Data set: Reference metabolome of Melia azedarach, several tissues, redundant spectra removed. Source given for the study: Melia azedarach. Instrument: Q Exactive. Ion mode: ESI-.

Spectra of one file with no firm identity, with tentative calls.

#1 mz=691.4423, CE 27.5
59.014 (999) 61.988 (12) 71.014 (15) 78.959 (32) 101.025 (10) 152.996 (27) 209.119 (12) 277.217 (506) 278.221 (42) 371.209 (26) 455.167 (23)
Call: Best ion formula, uncertain: C39H63O10-.
Fragment ions: 59.014: C2H3O2-; 277.217: C18H29O2-

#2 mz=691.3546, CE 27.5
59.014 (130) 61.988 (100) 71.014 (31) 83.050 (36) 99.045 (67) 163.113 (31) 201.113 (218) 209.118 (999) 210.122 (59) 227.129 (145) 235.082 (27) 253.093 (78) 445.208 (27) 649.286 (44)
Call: Best ion formula, uncertain: C33H55O15-.
Fragment ions: 59.014: C2H3O2-; 99.045: C5H7O2-; 201.113: C10H17O4-; 209.118: C12H17O3-; 227.129: C12H19O4-; 253.093: C9H17O8-

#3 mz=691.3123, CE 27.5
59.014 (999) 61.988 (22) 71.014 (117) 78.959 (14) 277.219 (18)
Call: By mass alone: 71.014 C3H3O2-, 59.014 C2H3O2-.

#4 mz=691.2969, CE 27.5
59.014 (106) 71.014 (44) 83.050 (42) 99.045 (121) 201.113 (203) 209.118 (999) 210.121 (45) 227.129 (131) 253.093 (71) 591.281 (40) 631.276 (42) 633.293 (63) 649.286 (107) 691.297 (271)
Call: Best ion formula, uncertain: C35H47O14-.
Fragment ions: 59.014: C2H3O2-; 71.014: C3H3O2-; 83.050: C5H7O-; 99.045: C5H7O2-; 201.113: C10H17O4-; 209.118: C12H17O3-; 227.129: C12H19O4-; 253.093: C9H17O8-; 591.281: C31H43O11-; 631.276: C33H43O12-; 633.293: C33H45O12-; 691.297: C35H47O14- precursor

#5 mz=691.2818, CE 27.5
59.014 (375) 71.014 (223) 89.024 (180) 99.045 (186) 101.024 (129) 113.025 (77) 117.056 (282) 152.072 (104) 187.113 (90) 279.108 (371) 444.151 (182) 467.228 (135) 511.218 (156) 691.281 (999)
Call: Likely formula C31H48O17 ([M-H]-, ion C31H47O17-).
Fragment ions: 59.014: C2H3O2-; 71.014: C3H3O2-; 89.024: C3H5O3-; 99.045: C5H7O2-; 101.024: C4H5O3-; 113.025: C5H5O3-; 117.056: C5H9O3-; 187.113: C13H15O-; 279.108: C11H19O8-; 511.218: C25H35O11-; 691.281: C31H47O17- precursor

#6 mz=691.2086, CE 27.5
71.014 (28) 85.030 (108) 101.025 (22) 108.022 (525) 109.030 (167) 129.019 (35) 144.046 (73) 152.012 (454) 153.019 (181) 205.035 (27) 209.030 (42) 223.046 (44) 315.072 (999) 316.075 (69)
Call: Best ion formula, uncertain: C29H39O19-.
Fragment ions: 85.030: C4H5O2-; 108.022: C6H4O2-•; 109.030: C6H5O2-; 152.012: C7H4O4-•; 153.019: C7H5O4-; 209.030: C6H9O8-; 223.046: C7H11O8-; 315.072: C13H15O9-

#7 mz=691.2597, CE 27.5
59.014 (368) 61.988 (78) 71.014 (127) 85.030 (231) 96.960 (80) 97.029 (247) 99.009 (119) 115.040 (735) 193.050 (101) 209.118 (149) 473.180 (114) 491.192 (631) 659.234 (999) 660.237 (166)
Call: Likely formula C34H44O15 ([M-H]-, ion C34H43O15-).
Fragment ions: 59.014: C2H3O2-; 71.014: C3H3O2-; 85.030: C4H5O2-; 97.029: C5H5O2-; 99.009: C4H3O3-; 115.040: C5H7O3-; 193.050: C10H9O4-; 209.118: C12H17O3-; 491.192: C25H31O10-; 659.234: C33H39O14-

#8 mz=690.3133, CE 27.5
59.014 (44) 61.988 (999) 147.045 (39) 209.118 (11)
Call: Best ion formula, uncertain: C35H48NO13-.
Fragment ions: 59.014: C2H3O2-

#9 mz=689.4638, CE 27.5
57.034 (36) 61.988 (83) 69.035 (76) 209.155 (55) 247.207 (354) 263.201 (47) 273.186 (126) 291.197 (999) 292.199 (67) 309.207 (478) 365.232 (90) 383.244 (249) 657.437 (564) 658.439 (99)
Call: Best ion formula, uncertain: C40H65O9-.
Fragment ions: 69.035: C4H5O-; 209.155: C13H21O2-; 247.207: C17H27O-; 273.186: C18H25O2-; 291.197: C18H27O3-; 309.207: C18H29O4-; 383.244: C21H35O6-; 657.437: C39H61O8-

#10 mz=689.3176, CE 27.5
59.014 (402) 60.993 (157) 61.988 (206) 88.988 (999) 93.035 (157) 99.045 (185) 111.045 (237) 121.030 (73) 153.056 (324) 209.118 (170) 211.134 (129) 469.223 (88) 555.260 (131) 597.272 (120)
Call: Best ion formula, uncertain: C36H49O13-.
Fragment ions: 59.014: C2H3O2-; 60.993: CHO3-; 88.988: C2HO4-; 93.035: C6H5O-; 99.045: C5H7O2-; 111.045: C6H7O2-; 121.030: C7H5O2-; 153.056: C8H9O3-; 209.118: C12H17O3-; 211.134: C12H19O3-; 555.260: C31H39O9-; 597.272: C33H41O10-

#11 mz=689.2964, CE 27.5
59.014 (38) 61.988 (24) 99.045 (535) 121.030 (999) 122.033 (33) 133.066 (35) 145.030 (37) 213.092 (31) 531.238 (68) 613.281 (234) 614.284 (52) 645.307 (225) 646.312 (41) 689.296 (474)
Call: Likely formula C39H46O11 ([M-H]-, ion C39H45O11-).
Fragment ions: 99.045: C5H7O2-; 121.030: C7H5O2-; 613.281: C37H41O8-; 645.307: C38H45O9-; 689.296: C39H45O11- precursor

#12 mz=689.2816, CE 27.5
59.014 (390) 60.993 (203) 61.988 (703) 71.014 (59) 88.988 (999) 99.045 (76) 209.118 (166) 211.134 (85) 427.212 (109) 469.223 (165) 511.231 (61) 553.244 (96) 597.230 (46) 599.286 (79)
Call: By mass alone: 99.045 C5H7O2-, 71.014 C3H3O2-, 59.014 C2H3O2-.

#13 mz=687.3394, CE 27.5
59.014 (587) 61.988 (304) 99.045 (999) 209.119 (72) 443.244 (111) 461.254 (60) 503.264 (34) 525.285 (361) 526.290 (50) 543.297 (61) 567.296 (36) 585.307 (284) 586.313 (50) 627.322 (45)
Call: Best ion formula, uncertain: C37H51O12-.
Fragment ions: 59.014: C2H3O2-; 99.045: C5H7O2-; 209.119: C12H17O3-; 443.244: C26H35O6-; 525.285: C31H41O7-; 543.297: C31H43O8-; 585.307: C33H45O9-

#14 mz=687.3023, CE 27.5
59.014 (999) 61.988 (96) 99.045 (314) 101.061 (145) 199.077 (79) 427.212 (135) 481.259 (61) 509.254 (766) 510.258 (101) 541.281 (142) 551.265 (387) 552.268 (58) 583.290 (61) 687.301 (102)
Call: Best ion formula, uncertain: C36H47O13-.
Fragment ions: 59.014: C2H3O2-; 99.045: C5H7O2-; 101.061: C5H9O2-; 199.077: C13H11O2-; 481.259: C29H37O6-; 509.254: C30H37O7-; 541.281: C31H41O8-; 551.265: C32H39O8-; 687.301: C36H47O13- precursor

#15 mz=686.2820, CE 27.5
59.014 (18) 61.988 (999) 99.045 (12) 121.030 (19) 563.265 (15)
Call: Best ion formula, uncertain: C35H44NO13-.

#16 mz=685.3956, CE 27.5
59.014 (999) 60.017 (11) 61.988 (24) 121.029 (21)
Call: Best ion formula, uncertain: C39H57O10-.
Fragment ions: 59.014: C2H3O2-

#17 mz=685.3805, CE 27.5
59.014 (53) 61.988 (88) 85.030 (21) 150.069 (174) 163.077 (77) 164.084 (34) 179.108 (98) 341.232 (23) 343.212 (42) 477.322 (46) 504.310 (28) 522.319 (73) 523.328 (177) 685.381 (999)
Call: Best ion formula, uncertain: C35H57O13-.
Fragment ions: 59.014: C2H3O2-; 85.030: C4H5O2-; 150.069: C9H10O2-•; 163.077: C10H11O2-; 164.084: C10H12O2-•; 179.108: C11H15O2-; 477.322: C28H45O6-; 504.310: C29H44O7-•; 523.328: C29H47O8-; 685.381: C35H57O13- precursor

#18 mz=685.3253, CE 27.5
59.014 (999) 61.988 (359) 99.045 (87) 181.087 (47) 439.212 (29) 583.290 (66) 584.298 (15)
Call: Best ion formula, uncertain: C37H49O12-.
Fragment ions: 59.014: C2H3O2-; 99.045: C5H7O2-; 181.087: C10H13O3-

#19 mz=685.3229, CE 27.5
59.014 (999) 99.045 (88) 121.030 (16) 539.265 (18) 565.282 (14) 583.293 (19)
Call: Best ion formula, uncertain: C37H49O12-.
Fragment ions: 59.014: C2H3O2-; 99.045: C5H7O2-

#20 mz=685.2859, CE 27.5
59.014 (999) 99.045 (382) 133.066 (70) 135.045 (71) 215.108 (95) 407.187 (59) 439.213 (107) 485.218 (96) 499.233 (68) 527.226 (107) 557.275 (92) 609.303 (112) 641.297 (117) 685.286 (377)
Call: Likely formula C36H46O13 ([M-H]-, ion C36H45O13-).
Fragment ions: 59.014: C2H3O2-; 99.045: C5H7O2-; 133.066: C9H9O-; 135.045: C8H7O2-; 215.108: C14H15O2-; 407.187: C25H27O5-; 439.213: C26H31O6-; 485.218: C27H33O8-; 641.297: C35H45O11-; 685.286: C36H45O13- precursor

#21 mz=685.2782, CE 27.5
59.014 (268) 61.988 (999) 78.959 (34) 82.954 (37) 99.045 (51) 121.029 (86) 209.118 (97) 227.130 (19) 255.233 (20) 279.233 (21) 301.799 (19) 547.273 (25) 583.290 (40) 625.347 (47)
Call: By mass alone: 121.029 C7H5O2-, 99.045 C5H7O2-, 59.014 C2H3O2-.

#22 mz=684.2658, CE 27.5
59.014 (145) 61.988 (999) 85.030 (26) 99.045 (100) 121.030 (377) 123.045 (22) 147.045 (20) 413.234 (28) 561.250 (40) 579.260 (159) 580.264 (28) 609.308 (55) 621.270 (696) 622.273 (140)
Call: Best ion formula, uncertain: C35H42NO13-.
Fragment ions: 59.014: C2H3O2-; 99.045: C5H7O2-; 121.030: C7H5O2-; 561.250: C33H37O8-; 579.260: C33H39O9-

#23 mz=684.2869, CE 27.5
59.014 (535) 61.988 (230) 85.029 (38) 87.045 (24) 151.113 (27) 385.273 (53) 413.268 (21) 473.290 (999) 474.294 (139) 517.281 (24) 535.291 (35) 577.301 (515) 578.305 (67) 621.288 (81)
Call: By mass alone: 59.014 C2H3O2-. Tentative formulas, best first: C25H51NO18P- (97% of fragment height).

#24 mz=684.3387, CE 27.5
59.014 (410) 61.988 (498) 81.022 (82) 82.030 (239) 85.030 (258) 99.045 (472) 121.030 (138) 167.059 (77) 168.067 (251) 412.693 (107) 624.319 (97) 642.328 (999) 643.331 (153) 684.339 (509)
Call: Best ion formula, uncertain: C37H50NO11-.
Fragment ions: 59.014: C2H3O2-; 82.030: C4H4NO-; 85.030: C4H5O2-; 99.045: C5H7O2-; 121.030: C7H5O2-; 168.067: C8H10NO3-; 624.319: C35H46NO9-; 684.339: C37H50NO11- precursor

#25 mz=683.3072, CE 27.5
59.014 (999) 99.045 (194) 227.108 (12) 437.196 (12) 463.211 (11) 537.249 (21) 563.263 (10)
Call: Best ion formula, uncertain: C37H47O12-.
Fragment ions: 59.014: C2H3O2-; 99.045: C5H7O2-

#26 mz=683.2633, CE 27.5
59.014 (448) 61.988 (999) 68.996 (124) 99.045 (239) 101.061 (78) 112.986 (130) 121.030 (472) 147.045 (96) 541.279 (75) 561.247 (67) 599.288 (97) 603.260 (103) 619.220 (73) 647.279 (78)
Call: By mass alone: 101.061 C5H9O2-, 99.045 C5H7O2-, 59.014 C2H3O2-.

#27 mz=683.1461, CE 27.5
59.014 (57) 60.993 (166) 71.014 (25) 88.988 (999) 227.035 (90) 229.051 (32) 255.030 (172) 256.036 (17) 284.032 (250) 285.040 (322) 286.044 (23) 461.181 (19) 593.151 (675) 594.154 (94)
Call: Best ion formula, uncertain: C29H31O19-.
Fragment ions: 59.014: C2H3O2-; 60.993: CHO3-; 88.988: C2HO4-; 227.035: C13H7O4-; 284.032: C15H8O6-•; 593.151: C27H29O15-

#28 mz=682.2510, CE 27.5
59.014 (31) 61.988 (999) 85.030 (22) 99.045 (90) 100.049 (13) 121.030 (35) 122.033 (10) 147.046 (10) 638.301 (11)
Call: By mass alone: 99.045 C5H7O2-. Tentative formulas, best first: C35H40NO13- (86% of fragment height).

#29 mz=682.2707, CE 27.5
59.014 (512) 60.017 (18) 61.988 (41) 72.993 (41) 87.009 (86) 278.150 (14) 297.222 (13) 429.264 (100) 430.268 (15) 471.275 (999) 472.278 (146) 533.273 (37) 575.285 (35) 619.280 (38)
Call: Best ion formula, uncertain: C37H40N5O6S-.
